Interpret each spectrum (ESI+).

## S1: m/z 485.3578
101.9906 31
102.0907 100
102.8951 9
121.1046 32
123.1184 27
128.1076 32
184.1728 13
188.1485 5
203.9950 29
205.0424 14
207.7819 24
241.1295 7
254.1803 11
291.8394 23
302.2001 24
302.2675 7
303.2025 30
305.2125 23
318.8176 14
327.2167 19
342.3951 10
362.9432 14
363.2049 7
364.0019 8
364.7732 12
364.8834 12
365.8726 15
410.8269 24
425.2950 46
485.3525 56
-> Ion formula probably C26H49N2O6+. It comes off at 170 s.

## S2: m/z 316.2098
96.9252 14
98.9402 11
99.0435 34 C5H7O2+
100.0460 10
101.0499 10
102.0902 30 C5H12NO+
105.0360 13
115.0381 22 C5H7O3+
116.0355 11 C4H6NO3+
116.1075 13 C6H14NO+
116.1234 12
123.0795 13 C8H11O+
123.1184 13
126.0502 15
134.9428 10
136.9688 11
142.1201 12
144.0635 13 C6H10NO3+
144.1393 10 C8H18NO+
151.1108 14 C10H15O+
159.0647 48 C7H11O4+
168.0893 12
176.0879 15
198.0799 9
199.0166 11
214.9782 14
216.1228 100 C10H18NO4+
217.1138 10
218.1327 11
223.0992 10
230.9289 10
243.0524 11
257.0536 13
259.7540 16
262.0536 13
293.9579 16
-> Tentatively COC(=O)CCC(=O)OCCN1C(C)(C)CC(O)CC1(C)C (C16H29NO5, [M+H]+). It comes off at 174 s.
Structure candidates for C16H29NO5 [M+H]+, most likely first: COC(=O)CCC(=O)OCCN1C(C)(C)CC(O)CC1(C)C 67%; other 33%

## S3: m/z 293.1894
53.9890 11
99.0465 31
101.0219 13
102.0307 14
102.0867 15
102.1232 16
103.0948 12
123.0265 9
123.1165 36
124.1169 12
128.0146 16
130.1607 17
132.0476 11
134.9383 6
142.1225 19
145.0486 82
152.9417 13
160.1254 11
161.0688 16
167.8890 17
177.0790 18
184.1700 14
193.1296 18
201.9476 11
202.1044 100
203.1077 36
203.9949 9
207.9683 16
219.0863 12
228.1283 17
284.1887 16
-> Ion formula probably C16H25N2O3+. A better scan would help confirm this. Much of the strong signal is not assigned to this ion. It comes off at 178 s.

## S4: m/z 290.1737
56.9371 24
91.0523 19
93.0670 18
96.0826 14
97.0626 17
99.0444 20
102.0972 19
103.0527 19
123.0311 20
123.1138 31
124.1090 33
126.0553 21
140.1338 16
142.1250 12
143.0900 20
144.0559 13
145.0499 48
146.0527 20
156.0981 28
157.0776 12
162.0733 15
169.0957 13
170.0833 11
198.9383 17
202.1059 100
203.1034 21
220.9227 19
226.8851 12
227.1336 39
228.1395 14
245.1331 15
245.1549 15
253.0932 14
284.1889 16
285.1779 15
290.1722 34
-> The ion is C17H24NO3+. A better scan would help confirm this. Much of the strong signal is not assigned to this ion. It comes off at 181 s.

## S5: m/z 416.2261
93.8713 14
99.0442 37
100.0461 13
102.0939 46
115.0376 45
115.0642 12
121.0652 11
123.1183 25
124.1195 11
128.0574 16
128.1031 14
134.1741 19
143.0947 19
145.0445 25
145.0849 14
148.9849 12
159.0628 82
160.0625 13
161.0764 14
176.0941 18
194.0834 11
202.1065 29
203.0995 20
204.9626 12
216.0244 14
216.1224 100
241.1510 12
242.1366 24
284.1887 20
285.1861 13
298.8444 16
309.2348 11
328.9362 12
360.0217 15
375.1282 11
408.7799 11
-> The ion is C20H34NO8+. A better scan would help confirm this. Much of the strong signal is not assigned to this ion. It comes off at 191 s.

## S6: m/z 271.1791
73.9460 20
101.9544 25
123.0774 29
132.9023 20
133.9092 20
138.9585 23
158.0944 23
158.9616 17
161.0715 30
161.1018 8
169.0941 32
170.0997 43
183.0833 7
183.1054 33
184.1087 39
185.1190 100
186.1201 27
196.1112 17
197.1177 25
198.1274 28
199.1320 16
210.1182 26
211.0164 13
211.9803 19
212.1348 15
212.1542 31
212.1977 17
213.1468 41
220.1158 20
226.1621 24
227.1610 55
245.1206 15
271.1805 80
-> Ion formula probably C17H23N2O+. A better scan would help confirm this. Much of the strong signal is not assigned to this ion. It comes off at 202 s.

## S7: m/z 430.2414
67.9242 10
81.0493 10
95.0843 8 C7H11+
97.9095 6
99.0441 34 C5H7O2+
102.0922 26 C5H12NO+
115.0367 44
123.1124 19
124.1183 9
128.1048 11 C7H14NO+
143.9698 9
151.9931 13
159.0633 100 C7H11O4+ (piece *CCOC(=O)CCC(=O)OC)
160.0618 8 C6H10NO4+
172.0721 9
175.0719 17
202.1259 12
205.0966 16
208.0746 11 C14H10NO+
216.0595 9
216.1228 58 C10H18NO4+
217.1224 19 C14H17O2+
235.8917 8
260.9232 15
268.9182 10
292.9114 9
299.8018 6
301.8939 5
304.8926 8
312.2592 6
345.2368 8
430.2463 6 precursor
-> Likely COC(=O)CCC(=O)OCCN1C(C)(C)CC(OC(=O)CCC(=O)OC)CC1(C)C (C21H35NO8, [M+H]+). A better scan would help confirm this. It comes off at 207 s.
Structure candidates for C21H35NO8 [M+H]+, most likely first: COC(=O)CCC(=O)OCCN1C(C)(C)CC(OC(=O)CCC(=O)OC)CC1(C)C 73%; other 27%

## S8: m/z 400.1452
134.9963 24
167.0290 25
185.1250 35
187.1127 17
189.0124 31
193.0416 100
194.0388 21
199.0086 12
212.0558 37
220.7779 9
228.1341 31
265.1424 23
274.1562 19
276.0743 30 C13H16ClNNaO2+
282.0792 29
315.3694 8
342.2187 18
353.1817 15
-> Likely Reduced haloperidol, OC(CCCN1CCC(O)(c2ccc(Cl)cc2)CC1)c1ccc(F)cc1 (C21H25ClFNO2, [M+Na]+). This ion alone may not settle the call. It comes off at 216 s.

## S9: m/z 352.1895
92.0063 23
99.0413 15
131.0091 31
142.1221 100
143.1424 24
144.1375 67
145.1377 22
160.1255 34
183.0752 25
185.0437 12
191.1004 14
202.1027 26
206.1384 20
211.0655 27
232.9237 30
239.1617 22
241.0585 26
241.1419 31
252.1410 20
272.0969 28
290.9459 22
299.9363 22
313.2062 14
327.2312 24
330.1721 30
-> Tentatively clidinium, C[N+]12CCC(CC1)C(OC(=O)C(O)(c1ccccc1)c1ccccc1)C2 (C22H26NO3, [M]+). Much of the strong signal is not assigned to this ion. It comes off at 225 s.

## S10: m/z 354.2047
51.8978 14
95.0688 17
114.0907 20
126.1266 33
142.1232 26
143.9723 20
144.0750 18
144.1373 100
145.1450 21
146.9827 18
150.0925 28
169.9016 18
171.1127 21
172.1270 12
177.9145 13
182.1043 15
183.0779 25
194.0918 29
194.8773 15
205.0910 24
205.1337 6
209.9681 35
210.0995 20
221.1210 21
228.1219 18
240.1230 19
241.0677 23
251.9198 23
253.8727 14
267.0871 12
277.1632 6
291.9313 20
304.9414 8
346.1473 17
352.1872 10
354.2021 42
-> The ion is C22H28NO3+. A better scan would help confirm this. It comes off at 226 s.

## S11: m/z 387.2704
52.0700 8
101.9604 6
149.9316 6
154.1622 16
155.1651 2
156.8855 7
167.7963 6
178.1179 31
179.1182 6 C10H15N2O+
180.0153 9
181.7874 6
187.8620 6
202.9899 9
205.1301 100 C10H18N2NaO+
206.1301 8
213.0276 6
215.8724 4
223.1559 6 C11H19N4O+
250.8121 4
287.8613 11
296.8625 6
325.1426 7
331.2326 9 C18H32N2NaO2+
342.1816 5
385.7107 7
-> Ion formula probably C20H36N4NaO2+. A better scan would help confirm this. It comes off at 228 s.

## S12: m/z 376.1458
56.0038 11
100.9720 12
100.9980 8
106.0032 15 C3H5ClNO+
110.1100 12
117.1122 11
123.0222 97
123.0773 12
124.0246 10
140.0657 10
143.0852 11
151.0180 10
164.9798 10
165.0694 100
166.0778 22 C7H14ClFN+
168.8757 9
170.9902 9
172.1060 10
202.1145 10
206.0926 10 C9H17ClNO2+
207.0967 13
214.0368 14
220.0803 11
259.0585 8
276.8285 10
325.2107 9
326.1918 10
345.8768 11
358.1368 20 C21H22ClFNO+
376.1416 15
-> Tentatively Haloperidol, O=C(CCCN1CCC(O)(c2ccc(Cl)cc2)CC1)c1ccc(F)cc1 (C21H23ClFNO2, [M+H]+). It comes off at 244 s.
Structure candidates for C21H23ClFNO2 [M+H]+, most likely first: Haloperidol, O=C(CCCN1CCC(O)(c2ccc(Cl)cc2)CC1)c1ccc(F)cc1 58%; O=C(CCCN1CCC(O)(c2ccc(Cl)cc2)CC1)c1ccccc1F 24%; O=C(CCCN1CCC(O)(c2ccccc2Cl)CC1)c1ccc(F)cc1 4%; other 14%

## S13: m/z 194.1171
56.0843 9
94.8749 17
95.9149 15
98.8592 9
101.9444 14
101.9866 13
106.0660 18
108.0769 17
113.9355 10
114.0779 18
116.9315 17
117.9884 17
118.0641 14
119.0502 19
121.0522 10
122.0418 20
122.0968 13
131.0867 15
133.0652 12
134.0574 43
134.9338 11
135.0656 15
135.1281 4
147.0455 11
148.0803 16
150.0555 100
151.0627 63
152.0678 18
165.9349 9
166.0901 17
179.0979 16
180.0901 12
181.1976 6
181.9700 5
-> Tentatively Ethyl 4-(dimethylamino)benzoate, CCOC(=O)c1ccc(N(C)C)cc1 or a related isomer (C11H15NO2, [M+H]+). Much of the strong signal is not assigned to this ion. It comes off at 308 s.

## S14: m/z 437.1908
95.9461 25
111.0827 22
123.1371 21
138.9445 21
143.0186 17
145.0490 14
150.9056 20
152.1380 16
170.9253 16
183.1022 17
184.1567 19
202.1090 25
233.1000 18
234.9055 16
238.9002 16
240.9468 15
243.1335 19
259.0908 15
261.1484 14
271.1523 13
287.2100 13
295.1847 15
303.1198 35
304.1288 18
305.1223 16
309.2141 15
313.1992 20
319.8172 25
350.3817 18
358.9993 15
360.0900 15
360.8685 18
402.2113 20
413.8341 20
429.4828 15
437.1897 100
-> Ion formula probably C24H30NaO6+. This ion alone may not settle the call. Much of the strong signal is not assigned to this ion. It comes off at 312 s.

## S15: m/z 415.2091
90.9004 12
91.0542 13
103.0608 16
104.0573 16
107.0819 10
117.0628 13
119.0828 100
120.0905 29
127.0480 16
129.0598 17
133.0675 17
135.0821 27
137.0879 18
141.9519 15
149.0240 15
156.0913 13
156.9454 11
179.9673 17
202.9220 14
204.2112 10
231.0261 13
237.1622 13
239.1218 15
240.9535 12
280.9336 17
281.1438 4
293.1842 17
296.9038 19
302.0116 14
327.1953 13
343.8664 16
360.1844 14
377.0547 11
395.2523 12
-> The ion is C22H32NaO6+. Much of the strong signal is not assigned to this ion. It comes off at 312 s.

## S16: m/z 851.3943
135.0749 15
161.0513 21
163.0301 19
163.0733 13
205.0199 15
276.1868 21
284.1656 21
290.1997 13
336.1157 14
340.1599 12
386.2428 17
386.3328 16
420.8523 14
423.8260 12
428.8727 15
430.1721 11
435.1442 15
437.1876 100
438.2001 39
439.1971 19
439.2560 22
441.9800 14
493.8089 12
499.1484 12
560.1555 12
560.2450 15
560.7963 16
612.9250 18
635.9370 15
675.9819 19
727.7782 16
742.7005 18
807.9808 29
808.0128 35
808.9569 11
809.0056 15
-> Ion formula probably C48H60NaO12+. A better scan would help confirm this. Much of the strong signal is not assigned to this ion. It comes off at 316 s.

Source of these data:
Instrument: maXis
Run details: extract: methanol; run type: standard; dose: 10 µM
Title: NIH Pharmacologically Active Library
